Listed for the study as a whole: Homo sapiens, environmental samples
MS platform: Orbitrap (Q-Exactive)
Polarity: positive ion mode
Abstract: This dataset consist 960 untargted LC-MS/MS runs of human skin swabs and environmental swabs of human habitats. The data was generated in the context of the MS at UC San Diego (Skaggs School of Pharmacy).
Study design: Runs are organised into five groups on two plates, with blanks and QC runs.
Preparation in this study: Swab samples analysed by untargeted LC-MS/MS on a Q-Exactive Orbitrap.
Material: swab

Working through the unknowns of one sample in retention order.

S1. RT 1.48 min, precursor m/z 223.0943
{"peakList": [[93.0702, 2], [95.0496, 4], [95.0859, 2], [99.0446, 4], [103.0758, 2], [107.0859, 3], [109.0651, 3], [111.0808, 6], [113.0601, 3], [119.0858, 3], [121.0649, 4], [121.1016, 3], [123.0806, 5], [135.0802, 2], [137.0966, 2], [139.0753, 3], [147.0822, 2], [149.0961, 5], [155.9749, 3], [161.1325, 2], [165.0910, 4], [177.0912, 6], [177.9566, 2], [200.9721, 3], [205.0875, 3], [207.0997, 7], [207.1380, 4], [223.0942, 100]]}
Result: Tentative composition C10H16NaO4+. (p = 0.69)

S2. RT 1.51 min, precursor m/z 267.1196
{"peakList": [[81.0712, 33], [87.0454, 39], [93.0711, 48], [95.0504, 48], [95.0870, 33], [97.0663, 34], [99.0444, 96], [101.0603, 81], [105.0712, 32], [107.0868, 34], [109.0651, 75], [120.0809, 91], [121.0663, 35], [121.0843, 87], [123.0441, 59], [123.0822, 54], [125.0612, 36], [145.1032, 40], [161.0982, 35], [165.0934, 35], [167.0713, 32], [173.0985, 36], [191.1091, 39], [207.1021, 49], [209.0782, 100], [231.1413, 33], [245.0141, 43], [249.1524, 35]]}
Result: By mass alone: 109.0651 C7H9O+, 101.0603 C5H9O2+, 99.0444 C5H7O2+.

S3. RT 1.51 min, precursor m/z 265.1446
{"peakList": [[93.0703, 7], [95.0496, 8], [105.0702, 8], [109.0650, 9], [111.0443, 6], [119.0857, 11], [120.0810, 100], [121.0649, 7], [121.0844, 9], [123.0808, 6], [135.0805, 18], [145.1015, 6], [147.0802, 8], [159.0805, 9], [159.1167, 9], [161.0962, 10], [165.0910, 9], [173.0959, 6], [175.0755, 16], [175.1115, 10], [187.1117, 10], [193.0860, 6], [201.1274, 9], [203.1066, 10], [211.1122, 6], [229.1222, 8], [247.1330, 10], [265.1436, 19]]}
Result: Precursor loses C6H10O4 to 119.0857. By mass alone: 159.1167 C12H15+, 135.0805 C9H11O+, 121.0649 C8H9O+, 119.0857 C9H11+, 109.0650 C7H9O+, 105.0702 C8H9+, 95.0496 C6H7O+, 93.0703 C7H9+.

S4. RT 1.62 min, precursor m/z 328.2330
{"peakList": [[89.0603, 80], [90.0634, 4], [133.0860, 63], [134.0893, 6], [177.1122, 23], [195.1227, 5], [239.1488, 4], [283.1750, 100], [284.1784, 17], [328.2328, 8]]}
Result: Precursor loses C2H7N to 283.1750. Assigned ions: 283.1750 C12H27O7+, 89.0603 C4H9O2+. [M+NH4]+ of C14H30O7; best candidate, uncertain: CCOCCOCCOCCOCCOCCOCCO. (p = 0.62).
Chance of each structure for C14H30O7 [M+NH4]+: 62% CCOCCOCCOCCOCCOCCOCCO | 38% something else

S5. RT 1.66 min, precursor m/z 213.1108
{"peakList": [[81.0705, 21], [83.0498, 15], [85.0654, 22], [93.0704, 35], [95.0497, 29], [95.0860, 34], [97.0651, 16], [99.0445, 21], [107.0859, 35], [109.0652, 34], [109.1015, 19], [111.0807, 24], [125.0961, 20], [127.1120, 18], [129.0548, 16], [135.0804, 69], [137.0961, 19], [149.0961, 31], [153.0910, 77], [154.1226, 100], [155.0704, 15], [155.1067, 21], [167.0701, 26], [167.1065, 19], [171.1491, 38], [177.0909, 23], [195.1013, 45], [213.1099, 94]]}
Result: Precursor loses H2O to 195.1013, 2 H2O to 177.0909, C2H6O to 167.0701, C2H4O2 to 153.0910. By mass alone: 149.0961 C10H13O+, 135.0804 C9H11O+, 111.0807 C7H11O+, 109.0652 C7H9O+, 107.0859 C8H11+, 95.0860 C7H11+, 95.0497 C6H7O+, 93.0704 C7H9+.

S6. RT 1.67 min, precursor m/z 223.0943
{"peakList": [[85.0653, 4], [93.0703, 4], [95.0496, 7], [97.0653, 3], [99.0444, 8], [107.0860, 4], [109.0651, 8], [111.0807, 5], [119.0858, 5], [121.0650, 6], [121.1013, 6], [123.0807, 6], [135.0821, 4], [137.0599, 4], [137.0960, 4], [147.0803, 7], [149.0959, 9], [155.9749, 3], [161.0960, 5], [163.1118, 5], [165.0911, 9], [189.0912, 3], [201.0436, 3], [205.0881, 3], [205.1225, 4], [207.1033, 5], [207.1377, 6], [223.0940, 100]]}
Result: Main product ions: 165.0911 C10H13O2+, 149.0959 C10H13O+. C10H16NaO4+; most likely C10H16O4 as [M+Na]+. No structure assigned. (p = 0.88)

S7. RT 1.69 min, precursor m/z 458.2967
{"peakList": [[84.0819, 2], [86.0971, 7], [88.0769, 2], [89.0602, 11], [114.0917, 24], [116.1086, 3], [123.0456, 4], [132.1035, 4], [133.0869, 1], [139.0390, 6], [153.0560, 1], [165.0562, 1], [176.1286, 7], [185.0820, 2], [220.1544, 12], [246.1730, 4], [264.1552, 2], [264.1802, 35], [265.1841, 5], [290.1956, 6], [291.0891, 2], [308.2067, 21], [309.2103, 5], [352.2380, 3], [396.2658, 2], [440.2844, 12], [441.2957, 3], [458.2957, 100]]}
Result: Fragments: 308.2067 C14H30NO6+, 264.1802 C12H26NO5+, 114.0917 C6H12NO+. C20H44NO10+; most likely C20H43NO10 as [M+H]+. No structure assigned. (p = 0.75)

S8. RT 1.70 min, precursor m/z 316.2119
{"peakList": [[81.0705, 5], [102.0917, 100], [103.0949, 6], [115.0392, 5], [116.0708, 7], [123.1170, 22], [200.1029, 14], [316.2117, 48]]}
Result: Assigned ions: 123.1170 C9H15+, 102.0917 C5H12NO+. C16H30NO5+; most likely C16H29NO5 as [M+H]+. No structure assigned. (p = 0.84).
Chance of each structure for C16H29NO5 [M+H]+: 13% COC(=O)CCC(=O)OCCN1C(C)(C)CC(O)CC1(C)C | 87% something else

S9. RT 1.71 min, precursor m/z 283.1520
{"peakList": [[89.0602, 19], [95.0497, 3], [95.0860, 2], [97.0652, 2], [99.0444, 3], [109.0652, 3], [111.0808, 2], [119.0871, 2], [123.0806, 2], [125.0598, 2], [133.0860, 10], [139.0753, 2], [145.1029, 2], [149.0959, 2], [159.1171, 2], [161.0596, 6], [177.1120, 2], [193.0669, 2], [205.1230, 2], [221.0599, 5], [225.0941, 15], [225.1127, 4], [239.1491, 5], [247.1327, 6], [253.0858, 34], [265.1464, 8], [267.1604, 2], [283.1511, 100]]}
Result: Main product ions: 111.0808 C7H11O+, 109.0652 C7H9O+, 99.0444 C5H7O2+, 97.0652 C6H9O+, 95.0497 C6H7O+, 89.0602 C4H9O2+. Tentative composition C13H24NaO5+.

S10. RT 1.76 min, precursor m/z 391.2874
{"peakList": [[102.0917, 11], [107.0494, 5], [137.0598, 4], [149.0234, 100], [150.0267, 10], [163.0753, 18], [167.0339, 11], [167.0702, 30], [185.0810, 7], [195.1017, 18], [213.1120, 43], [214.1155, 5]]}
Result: By mass alone: 107.0494 C7H7O+, 102.0917 C5H12NO+.

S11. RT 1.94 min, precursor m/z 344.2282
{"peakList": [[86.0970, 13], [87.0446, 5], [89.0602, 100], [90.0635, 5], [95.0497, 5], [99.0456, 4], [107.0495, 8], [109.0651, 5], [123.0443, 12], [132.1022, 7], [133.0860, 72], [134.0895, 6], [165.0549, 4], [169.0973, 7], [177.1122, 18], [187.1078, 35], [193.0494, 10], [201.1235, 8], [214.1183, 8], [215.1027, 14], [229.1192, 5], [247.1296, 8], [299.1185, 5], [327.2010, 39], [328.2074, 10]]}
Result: Precursor loses NH3 to 327.2010. Fragments: 327.2010 C14H31O8+, 177.1122 C8H17O4+, 89.0602 C4H9O2+. Likely heptaethylene glycol, OCCOCCOCCOCCOCCOCCOCCO (C14H30O8, [M+NH4]+). (p = 0.81).
Chance of each structure for C14H30O8 [M+NH4]+: 81% heptaethylene glycol, OCCOCCOCCOCCOCCOCCOCCO | 19% something else

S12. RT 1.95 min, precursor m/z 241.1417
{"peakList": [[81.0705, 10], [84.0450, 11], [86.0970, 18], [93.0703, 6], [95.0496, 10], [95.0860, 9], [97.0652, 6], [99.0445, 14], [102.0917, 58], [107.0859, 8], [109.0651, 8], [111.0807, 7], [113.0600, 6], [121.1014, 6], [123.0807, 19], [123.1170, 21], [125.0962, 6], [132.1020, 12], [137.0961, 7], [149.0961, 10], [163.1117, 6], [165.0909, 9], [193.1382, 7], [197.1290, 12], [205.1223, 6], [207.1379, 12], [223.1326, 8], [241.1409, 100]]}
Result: Precursor loses CH4S to 193.1382. By mass alone: 149.0961 C10H13O+, 137.0961 C9H13O+, 132.1020 C6H14NO2+, 123.1170 C9H15+, 123.0807 C8H11O+, 111.0807 C7H11O+, 102.0917 C5H12NO+, 86.0970 C5H12N+.

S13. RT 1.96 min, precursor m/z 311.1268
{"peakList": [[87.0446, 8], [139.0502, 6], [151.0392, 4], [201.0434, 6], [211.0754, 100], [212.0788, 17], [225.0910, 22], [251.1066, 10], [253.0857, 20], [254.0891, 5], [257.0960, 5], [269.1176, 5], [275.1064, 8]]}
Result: Precursor loses C2H4O2 to 251.1066. By mass alone: 139.0502 C6H7N2O2+, 87.0446 C4H7O2+. Tentative formulas, best first: C11H23N2O6S+ 0.34; C19H19O4+ 0.15.

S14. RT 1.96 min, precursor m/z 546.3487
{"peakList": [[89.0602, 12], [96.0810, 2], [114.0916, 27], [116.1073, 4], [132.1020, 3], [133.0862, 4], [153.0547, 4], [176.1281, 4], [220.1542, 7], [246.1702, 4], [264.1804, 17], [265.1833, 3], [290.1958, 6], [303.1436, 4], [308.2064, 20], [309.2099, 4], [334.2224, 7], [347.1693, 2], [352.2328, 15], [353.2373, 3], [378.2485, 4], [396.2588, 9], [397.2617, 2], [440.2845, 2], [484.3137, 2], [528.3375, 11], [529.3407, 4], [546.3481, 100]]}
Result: Precursor loses H2O to 528.3375. Fragments: 308.2064 C14H30NO6+, 264.1804 C12H26NO5+, 114.0916 C6H12NO+. C24H52NO12+; most likely C24H51NO12 as [M+H]+. No structure assigned. (p = 0.76)

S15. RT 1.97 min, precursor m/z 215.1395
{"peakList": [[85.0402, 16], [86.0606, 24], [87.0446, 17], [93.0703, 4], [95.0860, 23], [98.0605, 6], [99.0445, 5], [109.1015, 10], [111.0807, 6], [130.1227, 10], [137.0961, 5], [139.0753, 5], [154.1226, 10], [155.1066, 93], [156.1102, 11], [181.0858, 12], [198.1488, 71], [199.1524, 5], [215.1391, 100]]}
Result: Fragment formulas: 155.1066 C9H15O2+, 95.0860 C7H11+, 87.0446 C4H7O2+, 86.0606 C4H8NO+. [M+H]+ of C10H18N2O3; best candidate, uncertain: Dethiobiotin, CC1NC(=O)NC1CCCCCC(=O)O. (p = 0.61).
Chance of each structure for C10H18N2O3 [M+H]+: 61% Dethiobiotin, CC1NC(=O)NC1CCCCCC(=O)O | 39% something else

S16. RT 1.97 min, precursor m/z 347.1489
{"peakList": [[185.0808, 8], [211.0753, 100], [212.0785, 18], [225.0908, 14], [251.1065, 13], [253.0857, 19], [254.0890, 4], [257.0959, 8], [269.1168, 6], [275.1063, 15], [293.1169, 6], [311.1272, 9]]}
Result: Main product ions: 311.1272 C19H19O4+, 275.1063 C19H15O2+, 253.0857 C16H13O3+, 251.1065 C17H15O2+, 225.0908 C15H13O2+, 211.0753 C14H11O2+. Tentatively Oc1ccc2cc1-c1cc(ccc1O)CC(O)C(O)CC(O)C(O)C2 or a related isomer (C19H22O6, [M+H]+). (p = 0.51).
Chance of each structure for C19H22O6 [M+H]+: 35% Oc1ccc2cc1-c1cc(ccc1O)CC(O)C(O)CC(O)C(O)C2 | 11% Oc1ccc2cc1-c1cc(ccc1O)CC(O)C(O)C(O)CC(O)C2 | 54% something else

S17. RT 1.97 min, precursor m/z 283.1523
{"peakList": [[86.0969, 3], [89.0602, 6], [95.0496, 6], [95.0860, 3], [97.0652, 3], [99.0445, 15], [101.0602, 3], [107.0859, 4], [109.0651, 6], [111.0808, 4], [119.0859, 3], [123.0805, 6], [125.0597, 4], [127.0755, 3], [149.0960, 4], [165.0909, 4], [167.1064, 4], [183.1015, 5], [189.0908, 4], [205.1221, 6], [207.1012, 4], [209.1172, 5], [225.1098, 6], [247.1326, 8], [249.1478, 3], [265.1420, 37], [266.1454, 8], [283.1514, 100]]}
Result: Precursor loses H2O to 265.1420, 2 H2O to 247.1326. C13H24NaO5+; most likely C13H24O5 as [M+Na]+. No structure assigned. This scan alone may not settle the call. (p = 0.76)

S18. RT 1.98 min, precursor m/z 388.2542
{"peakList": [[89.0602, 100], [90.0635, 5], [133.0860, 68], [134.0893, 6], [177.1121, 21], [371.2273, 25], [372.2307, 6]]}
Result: Precursor loses NH3 to 371.2273. Assigned ions: 371.2273 C16H35O9+, 177.1121 C8H17O4+, 89.0602 C4H9O2+. Likely Octaethylene glycol, OCCOCCOCCOCCOCCOCCOCCOCCO (C16H34O9, [M+NH4]+). (p = 0.90).
Chance of each structure for C16H34O9 [M+NH4]+: 90% Octaethylene glycol, OCCOCCOCCOCCOCCOCCOCCOCCO | 10% something else

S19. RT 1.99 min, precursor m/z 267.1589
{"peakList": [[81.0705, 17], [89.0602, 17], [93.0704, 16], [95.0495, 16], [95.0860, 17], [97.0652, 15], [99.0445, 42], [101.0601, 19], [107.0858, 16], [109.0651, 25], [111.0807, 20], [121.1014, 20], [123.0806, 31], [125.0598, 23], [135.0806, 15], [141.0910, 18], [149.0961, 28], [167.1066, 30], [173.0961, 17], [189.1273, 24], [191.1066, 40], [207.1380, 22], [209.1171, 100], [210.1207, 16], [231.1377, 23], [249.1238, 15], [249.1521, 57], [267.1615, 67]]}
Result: Precursor loses 2 H2O to 231.1377, C2H4O2 to 207.1380, C6H10O4 to 121.1014. By mass alone: 149.0961 C10H13O+, 125.0598 C7H9O2+, 123.0806 C8H11O+, 121.1014 C9H13+, 111.0807 C7H11O+, 109.0651 C7H9O+, 101.0601 C5H9O2+, 99.0445 C5H7O2+.
